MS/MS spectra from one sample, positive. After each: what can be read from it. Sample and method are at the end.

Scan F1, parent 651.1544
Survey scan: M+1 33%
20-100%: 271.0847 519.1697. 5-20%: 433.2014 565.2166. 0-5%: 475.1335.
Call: Tentative formulas, best first: C23H32N4O16P+ (81% of fragment height). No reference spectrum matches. tR 3587 s. Energy setting: 35.

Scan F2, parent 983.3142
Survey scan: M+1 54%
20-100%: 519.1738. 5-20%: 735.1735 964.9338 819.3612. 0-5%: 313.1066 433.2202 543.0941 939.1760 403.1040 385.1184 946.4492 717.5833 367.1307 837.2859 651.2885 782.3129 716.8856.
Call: Ion formula probably C46H56NaO22+. tR 3588 s. Energy setting: 35.
Annotated peaks: 313.1066 = C18H17O5+

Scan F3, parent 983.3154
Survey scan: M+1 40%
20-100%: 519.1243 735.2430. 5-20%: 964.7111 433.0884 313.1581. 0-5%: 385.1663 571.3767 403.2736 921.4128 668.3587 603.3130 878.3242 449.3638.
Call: Ion formula probably C46H56NaO22+. tR 3590 s. Energy setting: 35.
Annotated peaks: 433.0884 = C22H18NaO8+; 385.1663 = C22H25O6+; 313.1581 = C23H21O+

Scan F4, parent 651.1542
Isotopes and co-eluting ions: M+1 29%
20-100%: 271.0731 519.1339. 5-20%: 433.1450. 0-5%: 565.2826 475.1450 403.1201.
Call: Tentative formulas, best first: C23H32N4O16P+ (81% of fragment height). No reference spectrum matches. tR 3596 s. Energy setting: 35.

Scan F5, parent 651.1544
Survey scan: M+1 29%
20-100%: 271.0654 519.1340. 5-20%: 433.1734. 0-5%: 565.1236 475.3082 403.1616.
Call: Tentative formulas, best first: C23H32N4O16P+ (82% of fragment height). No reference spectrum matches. tR 3598 s. Energy setting: 35.

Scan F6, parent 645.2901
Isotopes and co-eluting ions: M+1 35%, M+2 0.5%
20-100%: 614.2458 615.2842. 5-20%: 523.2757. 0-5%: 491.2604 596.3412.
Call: Tentative formulas, best first: C36H42FN4O4S+ (78% of fragment height). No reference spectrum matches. tR 3600 s. Energy setting: 35.

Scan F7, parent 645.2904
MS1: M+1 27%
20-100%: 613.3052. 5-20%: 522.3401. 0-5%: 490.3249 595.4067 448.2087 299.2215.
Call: Tentative formulas, best first: C25H50N4O11PS+ (88% of fragment height). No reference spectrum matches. tR 3609 s. Energy setting: 35.

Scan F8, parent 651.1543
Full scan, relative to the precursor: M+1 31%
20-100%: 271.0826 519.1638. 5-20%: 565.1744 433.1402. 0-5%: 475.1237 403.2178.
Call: Tentative formulas, best first: C23H32N4O16P+ (89% of fragment height). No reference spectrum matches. tR 3618 s. Energy setting: 35.

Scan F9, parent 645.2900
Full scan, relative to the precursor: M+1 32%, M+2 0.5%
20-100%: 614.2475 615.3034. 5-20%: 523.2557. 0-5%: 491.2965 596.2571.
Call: Mass differences fit CH5N to 614.2475. Tentative formulas, best first: C36H42FN4O4S+ (80% of fragment height). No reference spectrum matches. tR 3623 s. Energy setting: 35.

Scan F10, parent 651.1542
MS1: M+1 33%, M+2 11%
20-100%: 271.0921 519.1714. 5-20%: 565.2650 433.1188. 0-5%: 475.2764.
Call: Tentative formulas, best first: C23H32N4O16P+ (77% of fragment height). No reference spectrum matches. tR 3624 s. Energy setting: 35.

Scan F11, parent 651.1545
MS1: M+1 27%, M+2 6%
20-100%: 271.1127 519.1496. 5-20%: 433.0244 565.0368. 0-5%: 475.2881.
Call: Tentative formulas, best first: C29H31O17+ (63% of fragment height). If right, neutral C29H30O17, [M+H]+. Assuming C29H31O17+: fragment formulas: 519.1496 C25H27O12+, 433.0244 C15H13O15+, 271.1127 C20H15O+. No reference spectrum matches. tR 3626 s. Energy setting: 35.

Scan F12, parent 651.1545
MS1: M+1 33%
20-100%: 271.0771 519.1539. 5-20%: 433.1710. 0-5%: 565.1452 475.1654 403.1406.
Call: Tentative formulas, best first: C21H37N2O17P2+ (89% of fragment height). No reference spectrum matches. tR 3628 s. Energy setting: 35.

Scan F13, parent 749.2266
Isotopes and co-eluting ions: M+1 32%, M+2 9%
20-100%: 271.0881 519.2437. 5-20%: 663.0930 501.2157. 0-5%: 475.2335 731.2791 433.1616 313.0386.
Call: Tentative formulas, best first: C34H38N4NaO14+ (80% of fragment height). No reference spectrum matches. tR 3634 s. Energy setting: 35.

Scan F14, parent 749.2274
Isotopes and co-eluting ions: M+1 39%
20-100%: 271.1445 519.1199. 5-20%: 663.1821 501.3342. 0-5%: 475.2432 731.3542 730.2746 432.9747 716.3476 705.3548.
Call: Tentative formulas, best first: C34H38N4NaO14+ (60% of fragment height). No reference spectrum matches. tR 3640 s. Energy setting: 35.

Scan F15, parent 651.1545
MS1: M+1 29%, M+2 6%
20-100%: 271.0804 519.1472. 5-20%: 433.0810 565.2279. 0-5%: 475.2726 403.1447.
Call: Tentative formulas, best first: C27H32NaO17+ (71% of fragment height). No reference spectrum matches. tR 3641 s. Energy setting: 35.

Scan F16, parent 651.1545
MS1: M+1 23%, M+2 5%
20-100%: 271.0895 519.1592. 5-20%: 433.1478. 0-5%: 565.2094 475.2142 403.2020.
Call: Tentative formulas, best first: C21H37N2O17P2+ (91% of fragment height). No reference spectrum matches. tR 3650 s. Energy setting: 35.

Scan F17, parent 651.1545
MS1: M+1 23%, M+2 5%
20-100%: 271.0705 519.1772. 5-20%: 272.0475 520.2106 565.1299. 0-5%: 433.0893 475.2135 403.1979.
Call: Tentative formulas, best first: C21H37N2O17P2+ (94% of fragment height). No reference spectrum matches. tR 3650 s. Energy setting: 35.

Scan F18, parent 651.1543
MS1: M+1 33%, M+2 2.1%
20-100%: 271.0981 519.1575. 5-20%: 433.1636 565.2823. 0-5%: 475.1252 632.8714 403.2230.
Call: Tentative formulas, best first: C23H32N4O16P+ (80% of fragment height). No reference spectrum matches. tR 3666 s. Energy setting: 35.

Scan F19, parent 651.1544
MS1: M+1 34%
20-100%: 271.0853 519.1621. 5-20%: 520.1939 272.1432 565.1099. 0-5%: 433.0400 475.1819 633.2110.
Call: Ion formula C29H31O17+; adduct and structure open. A better scan would help confirm this. Some main peaks are unassigned, so the spectrum may be mixed. tR 3696 s. Energy setting: 35.

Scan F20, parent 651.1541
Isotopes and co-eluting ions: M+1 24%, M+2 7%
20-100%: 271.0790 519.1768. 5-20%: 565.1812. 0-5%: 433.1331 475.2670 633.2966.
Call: Ion formula C29H31O17+; adduct and structure open. A better scan would help confirm this. tR 3697 s. Energy setting: 35.

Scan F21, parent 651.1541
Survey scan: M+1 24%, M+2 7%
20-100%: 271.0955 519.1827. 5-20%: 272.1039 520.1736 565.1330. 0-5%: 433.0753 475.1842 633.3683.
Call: Ion formula C29H31O17+; adduct and structure open. A better scan would help confirm this. tR 3698 s. Energy setting: 35.
Annotated peaks: 272.1039 = C16H16O4+•; 271.0955 = C16H15O4+

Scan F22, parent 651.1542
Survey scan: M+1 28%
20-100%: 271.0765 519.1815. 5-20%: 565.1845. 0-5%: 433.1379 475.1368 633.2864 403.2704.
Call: Ion formula C29H31O17+; adduct and structure open. A better scan would help confirm this. tR 3699 s. Energy setting: 35.
Annotated peaks: 271.0765 = C19H11O2+

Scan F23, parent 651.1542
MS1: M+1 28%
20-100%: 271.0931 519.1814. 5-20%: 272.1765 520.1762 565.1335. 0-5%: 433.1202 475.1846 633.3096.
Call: Ion formula C29H31O17+; adduct and structure open. A better scan would help confirm this. Some main peaks are unassigned, so the spectrum may be mixed. tR 3700 s. Energy setting: 35.

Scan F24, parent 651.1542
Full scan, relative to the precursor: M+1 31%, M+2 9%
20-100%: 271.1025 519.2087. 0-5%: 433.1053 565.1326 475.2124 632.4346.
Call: Ion formula C29H31O17+; adduct and structure open. A better scan would help confirm this. tR 3701 s. Energy setting: 35.
Annotated peaks: 271.1025 = C9H19O9+

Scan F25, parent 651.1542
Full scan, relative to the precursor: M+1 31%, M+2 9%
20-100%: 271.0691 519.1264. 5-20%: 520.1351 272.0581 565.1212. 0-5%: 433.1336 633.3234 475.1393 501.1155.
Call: Ion formula C29H31O17+; adduct and structure open. A better scan would help confirm this. Some main peaks are unassigned, so the spectrum may be mixed. tR 3702 s. Energy setting: 35.

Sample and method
Listed for the study as a whole: Petroselinum crispum, blank sample
Instrument: LTQ-FT (Thermo Fisher Scientific)
This injection: organism: Petroselinum crispum; cultivar: Paramount; tissue: shoot; treatment: cultivation shelf grown
Project: LC-MS analysis of parsley
Repository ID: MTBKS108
